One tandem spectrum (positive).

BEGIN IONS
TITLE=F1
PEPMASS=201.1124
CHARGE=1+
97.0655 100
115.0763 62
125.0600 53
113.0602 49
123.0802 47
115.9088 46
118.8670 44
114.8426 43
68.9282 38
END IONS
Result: Tentative composition C10H17O4+. Confidence 0.74. The spectrum may be mixed. RT 281 s. Collision energy 30.
Annotated peaks: 97.0655 = C6H9O+ | 113.0602 = C6H9O2+ (C4H8O2 lost) | 115.0763 = C6H11O2+ (C4H6O2 lost) | 123.0802 = C8H11O+ (C2H6O3 lost) | 125.0600 = C7H9O2+ (C3H8O2 lost)
Ranked candidates for C10H16O4 [M+H]+: CC=C1OC(OC)C2OC(C)(C)OC12 20% | CC1(C)CC2OC(C)(C)OC2C(=O)O1 8% | CC12CCC3(C)C(C)(OOC3(C)O1)O2 6% | other 66%

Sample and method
Source: Homo sapiens
MS platform: Thermo Q Exactive Orbitrap
Material: melanoma cells
Strain: A375
Method: positive ion mode, C18 reversed phase
Extract: methanol
This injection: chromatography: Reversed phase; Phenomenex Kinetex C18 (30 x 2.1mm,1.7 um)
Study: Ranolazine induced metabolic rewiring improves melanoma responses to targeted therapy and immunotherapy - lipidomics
